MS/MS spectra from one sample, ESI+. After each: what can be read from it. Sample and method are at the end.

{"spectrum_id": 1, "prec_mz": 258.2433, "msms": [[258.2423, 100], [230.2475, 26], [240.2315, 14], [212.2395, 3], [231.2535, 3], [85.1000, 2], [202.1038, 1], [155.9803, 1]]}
Neutral losses: H2O to 240.2315, CO to 230.2475. Ion formula probably C15H32NO2+. A better scan would help confirm this. tR 4.9 min.

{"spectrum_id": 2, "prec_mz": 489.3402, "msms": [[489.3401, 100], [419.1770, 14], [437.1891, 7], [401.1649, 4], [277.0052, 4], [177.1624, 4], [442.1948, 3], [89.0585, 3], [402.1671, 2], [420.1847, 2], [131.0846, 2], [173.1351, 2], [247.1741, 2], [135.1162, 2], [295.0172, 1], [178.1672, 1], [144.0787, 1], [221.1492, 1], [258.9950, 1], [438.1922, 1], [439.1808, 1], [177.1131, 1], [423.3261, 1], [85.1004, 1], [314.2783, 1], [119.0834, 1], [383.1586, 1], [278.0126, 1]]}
Ion formula C24H50NaO8+; adduct and structure open. Another ion of the same compound would help confirm this. tR 4.9 min.

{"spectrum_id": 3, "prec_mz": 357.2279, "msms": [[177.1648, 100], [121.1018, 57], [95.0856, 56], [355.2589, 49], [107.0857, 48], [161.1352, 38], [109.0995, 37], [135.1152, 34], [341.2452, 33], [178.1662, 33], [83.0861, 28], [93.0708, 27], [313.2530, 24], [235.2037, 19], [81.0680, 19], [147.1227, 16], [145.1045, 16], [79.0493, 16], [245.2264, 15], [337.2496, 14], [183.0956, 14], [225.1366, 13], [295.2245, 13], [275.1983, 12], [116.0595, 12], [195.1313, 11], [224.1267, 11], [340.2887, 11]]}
Neutral losses: C6H12O6 to 177.1648. Ion formula probably C19H33O6+. tR 4.9 min.

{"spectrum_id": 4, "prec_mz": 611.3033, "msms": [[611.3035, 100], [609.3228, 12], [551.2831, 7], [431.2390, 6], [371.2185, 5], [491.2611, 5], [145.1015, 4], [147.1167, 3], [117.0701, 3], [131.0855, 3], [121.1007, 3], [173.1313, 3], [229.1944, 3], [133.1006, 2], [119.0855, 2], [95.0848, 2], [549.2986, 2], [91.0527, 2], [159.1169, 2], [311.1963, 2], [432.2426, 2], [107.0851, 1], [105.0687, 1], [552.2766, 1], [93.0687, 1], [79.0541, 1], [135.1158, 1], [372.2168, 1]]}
Neutral losses: C6H12O6 to 431.2390. By mass alone: 147.1167 C11H15+, 131.0855 C10H11+, 121.1007 C9H13+. No formula scored well. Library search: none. tR 4.9 min.

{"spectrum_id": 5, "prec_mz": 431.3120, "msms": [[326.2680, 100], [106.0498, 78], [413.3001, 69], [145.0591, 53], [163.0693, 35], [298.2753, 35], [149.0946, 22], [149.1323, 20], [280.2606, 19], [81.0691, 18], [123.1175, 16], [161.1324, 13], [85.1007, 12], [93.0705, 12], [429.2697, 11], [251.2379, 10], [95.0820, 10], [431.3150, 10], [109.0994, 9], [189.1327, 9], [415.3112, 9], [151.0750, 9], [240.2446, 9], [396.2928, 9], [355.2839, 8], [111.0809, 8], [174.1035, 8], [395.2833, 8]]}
Neutral losses: H2O to 413.3001. By mass alone: 149.1323 C11H17+, 106.0498 C3H8NO3+, 81.0691 C6H9+. Formula candidates: C22H43N2O6+, score 0.88. Top candidate: [M+H]+ of C22H42N2O6. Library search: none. tR 4.9 min.

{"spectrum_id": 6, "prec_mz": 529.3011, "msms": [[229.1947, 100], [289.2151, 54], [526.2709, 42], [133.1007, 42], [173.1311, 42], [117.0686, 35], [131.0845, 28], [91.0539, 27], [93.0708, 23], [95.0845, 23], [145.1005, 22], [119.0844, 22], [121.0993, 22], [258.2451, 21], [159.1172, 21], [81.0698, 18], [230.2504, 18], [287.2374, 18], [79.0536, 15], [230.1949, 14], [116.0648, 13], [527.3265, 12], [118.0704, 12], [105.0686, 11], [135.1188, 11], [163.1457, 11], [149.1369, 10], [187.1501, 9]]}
By mass alone: 133.1007 C10H13+, 131.0845 C10H11+, 91.0539 C7H7+. Often a marker: 91.0539 (benzyl or tropylium); isomers are possible. No formula scored well. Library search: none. tR 4.9 min.

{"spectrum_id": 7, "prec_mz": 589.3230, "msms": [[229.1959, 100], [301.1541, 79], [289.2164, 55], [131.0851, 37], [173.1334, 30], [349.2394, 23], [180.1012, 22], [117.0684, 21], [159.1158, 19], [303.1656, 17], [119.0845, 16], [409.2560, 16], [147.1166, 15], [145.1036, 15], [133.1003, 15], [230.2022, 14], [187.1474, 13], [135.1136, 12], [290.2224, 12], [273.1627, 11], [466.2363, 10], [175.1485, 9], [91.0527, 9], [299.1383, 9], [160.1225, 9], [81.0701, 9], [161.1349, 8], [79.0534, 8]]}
By mass alone: 159.1158 C12H15+, 147.1166 C11H15+, 131.0851 C10H11+. No formula scored well. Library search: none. tR 4.9 min.

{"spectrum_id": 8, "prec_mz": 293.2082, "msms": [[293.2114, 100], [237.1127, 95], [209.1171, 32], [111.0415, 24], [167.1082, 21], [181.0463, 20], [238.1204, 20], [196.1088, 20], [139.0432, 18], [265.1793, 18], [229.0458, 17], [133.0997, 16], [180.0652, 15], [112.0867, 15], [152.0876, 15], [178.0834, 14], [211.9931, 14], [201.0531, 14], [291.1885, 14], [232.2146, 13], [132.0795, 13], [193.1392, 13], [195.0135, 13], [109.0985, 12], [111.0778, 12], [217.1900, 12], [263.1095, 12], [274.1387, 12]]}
By mass alone: 112.0867 C5H10N3+. No formula scored well. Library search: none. tR 4.9 min.

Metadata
Species: Homo sapiens
Instrument: maXis
Preparation in this study: Swab heads extracted with 90% ethanol, sonicated, dried and resuspended; RP-HPLC (Kinetex C18) with Bruker Impact HD qTOF, positive ESI, data-dependent MS/MS, 13 min gradient.
Sample: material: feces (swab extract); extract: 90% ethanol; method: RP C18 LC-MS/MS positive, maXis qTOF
Project: AMG 500 antibiotics 09222016
